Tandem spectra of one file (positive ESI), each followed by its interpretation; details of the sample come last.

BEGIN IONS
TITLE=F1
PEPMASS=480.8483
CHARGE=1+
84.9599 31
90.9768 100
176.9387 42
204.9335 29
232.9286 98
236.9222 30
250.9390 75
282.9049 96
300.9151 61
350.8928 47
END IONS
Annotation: Likely inorganic or metal-containing ion. Retention 0.9 min.

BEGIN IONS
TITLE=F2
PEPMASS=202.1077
81.0339 21 C5H5O+
84.0812 24 C5H10N+
84.9601 21
87.0444 20 C4H7O2+
97.0285 11 C5H5O2+
99.0442 25 C5H7O2+
102.0916 26 C5H12NO+
145.0497 69 C6H9O4+ (loss of C3H7N)
156.1024 20 C8H14NO2+ (loss of CH2O2)
202.1077 100 precursor
END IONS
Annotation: Likely formula C9H15NO4 ([M+H]+, ion C9H16NO4+). Retention 7.8 min.

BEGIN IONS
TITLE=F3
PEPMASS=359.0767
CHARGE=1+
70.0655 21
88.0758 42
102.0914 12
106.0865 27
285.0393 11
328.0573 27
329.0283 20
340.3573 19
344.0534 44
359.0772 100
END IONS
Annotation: Fragments with one fitting formula: 106.0865 C4H12NO2+, 88.0758 C4H10NO+, 70.0655 C4H8N+. Commonly read as 70.0655 (proline immonium), though other structures fit. Formula: undetermined. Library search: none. Retention 11.1 min.

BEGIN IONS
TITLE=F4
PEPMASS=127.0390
71.0495 12 C4H7O+ (loss of C2O2)
81.0338 13 C5H5O+ (loss of CH2O2)
81.0701 8
98.9843 21
99.0442 18 C5H7O2+ (loss of CO)
109.0286 13 C6H5O2+ (loss of H2O)
109.0649 5
110.0239 4
116.9720 5
127.0392 100 precursor
END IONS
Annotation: Composition C6H7O3+; not identified further. Retention 12.0 min.

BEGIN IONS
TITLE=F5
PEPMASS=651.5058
72.0811 24 C4H10N+
86.0966 100 C5H12N+
185.1650 50 C10H21N2O+
199.1806 38 C11H23N2O+
213.1600 55 C11H21N2O2+
227.1758 41 C12H23N2O2+
326.2438 24 C17H32N3O3+
439.3284 15 C23H43N4O4+
538.3971 17 C30H54N2O6+•
651.4972 19
END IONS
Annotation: Ion formula probably C36H67N4O6+. Retention 12.2 min.

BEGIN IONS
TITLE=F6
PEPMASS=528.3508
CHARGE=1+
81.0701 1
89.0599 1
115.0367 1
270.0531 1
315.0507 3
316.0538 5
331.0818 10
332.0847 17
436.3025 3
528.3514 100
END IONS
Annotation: Composition C26H51NNaO8+; not identified further. Another ion of the same compound would help confirm this. Retention 12.3 min.

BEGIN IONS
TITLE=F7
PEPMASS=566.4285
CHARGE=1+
86.0966 100 C5H12N+
154.1593 11 C10H20N+
199.1807 52 C11H23N2O+
227.1759 64 C12H23N2O2+
267.2433 9 C16H31N2O+
295.2382 10 C17H31N2O2+
340.2601 44 C18H34N3O3+
408.3251 5 C28H42NO+
425.3492 12 C23H45N4O3+
453.3434 15 C24H45N4O4+
END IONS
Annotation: Tentatively Viscumamide, CCC(C)C1NC(=O)C(CC(C)C)NC(=O)C(C(C)CC)NC(=O)C(CC(C)C)NC(=O)C(CC(C)C)NC1=O or a related isomer (C30H55N5O5, [M+H]+). Retention 12.4 min.
Structure candidates for C30H55N5O5 [M+H]+, most likely first: 0.19 CC(C)CC1NC(=O)C(CC(C)C)NC(=O)C(CC(C)C)NC(=O)C(CC(C)C)NC(=O)C(CC(C)C)NC1=O; 0.13 Viscumamide, CCC(C)C1NC(=O)C(CC(C)C)NC(=O)C(C(C)CC)NC(=O)C(CC(C)C)NC(=O)C(CC(C)C)NC1=O; 0.07 Clavatustide C, CCC(C)C1NC(=O)C(CC(C)C)NC(=O)C(CC(C)C)NC(=O)C(CC(C)C)NC(=O)C(C(C)CC)NC1=O; 0.07 Cyclo-(L-Ile-Leu-Leu-Leu-Leu), CCC(C)C1NC(=O)C(CC(C)C)NC(=O)C(CC(C)C)NC(=O)C(CC(C)C)NC(=O)C(CC(C)C)NC1=O; 0.54 none of these

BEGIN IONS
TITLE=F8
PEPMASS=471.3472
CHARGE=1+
95.0856 10 C7H11+
107.0856 7 C8H11+
119.0857 8 C9H11+
135.1169 7 C10H15+
175.1484 8 C13H19+
189.1639 16 C14H21+
217.1591 9 C15H21O+
235.1693 8 C15H23O2+
425.3424 12 C29H45O2+ (loss of CH2O2)
471.3481 100 precursor
END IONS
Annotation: [M+H]+ of C30H46O4, probably enoxolone, CC1(C(=O)O)CCC2(C)CCC3(C)C(=CC(=O)C4C5(C)CCC(O)C(C)(C)C5CCC43C)C2C1. Retention 12.7 min.
Structure candidates for C30H46O4 [M+H]+, most likely first: 0.87 enoxolone, CC1(C(=O)O)CCC2(C)CCC3(C)C(=CC(=O)C4C5(C)CCC(O)C(C)(C)C5CCC43C)C2C1; 0.13 none of these

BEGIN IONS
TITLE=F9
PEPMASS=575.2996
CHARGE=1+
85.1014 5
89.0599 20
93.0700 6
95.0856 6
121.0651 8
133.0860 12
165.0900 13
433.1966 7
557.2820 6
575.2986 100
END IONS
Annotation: Fragments with one fitting formula: 121.0651 C8H9O+, 95.0856 C7H11+, 93.0700 C7H9+, 89.0599 C4H9O2+, 85.1014 C6H13+. Commonly read as 89.0599 (polyethylene glycol unit), though other structures fit. Formula: undetermined. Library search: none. Retention 13.5 min.

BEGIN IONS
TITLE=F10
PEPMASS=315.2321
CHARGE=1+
81.0702 6 C6H9+
83.0858 9 C6H11+
93.0701 11 C7H9+
95.0857 8 C7H11+
105.0701 6 C8H9+
107.0857 12 C8H11+
121.1014 6 C9H13+
149.1330 11 C11H17+
187.0015 13
315.2324 100 precursor
END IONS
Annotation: Composition C21H31O2+; not identified further. Retention 13.8 min.

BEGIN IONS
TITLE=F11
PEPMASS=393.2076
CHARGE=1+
81.0702 77 C6H9+
83.0858 21 C6H11+
95.0858 56 C7H11+
107.0855 30 C8H11+
109.1015 59 C8H13+
119.0858 21 C9H11+
121.1017 28 C9H13+
123.1172 26 C9H15+
149.1328 21 C11H17+
375.1969 100 C25H27O3+ (loss of H2O)
END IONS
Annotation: Ion formula probably C25H29O4+. Another ion of the same compound would help confirm this. Retention 13.8 min.

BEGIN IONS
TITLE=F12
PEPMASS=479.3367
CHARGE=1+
81.0703 15 C6H9+
93.0700 6 C7H9+
95.0858 16 C7H11+
109.1016 13 C8H13+
121.1017 6 C9H13+
123.0806 10 C8H11O+
197.0786 36
434.2037 10
461.3841 6
479.3365 100 precursor
END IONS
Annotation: Ion formula probably C28H47O6+. Another ion of the same compound would help confirm this. Retention 14.1 min.

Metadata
Source given for the study: Solanum lycopersicum
MS platform: Q Exactive
Method: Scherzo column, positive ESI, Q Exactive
Material: soil
Extract: methanol-water (1:1)
Project: Tomato Endophyte Positive Mode
Accession: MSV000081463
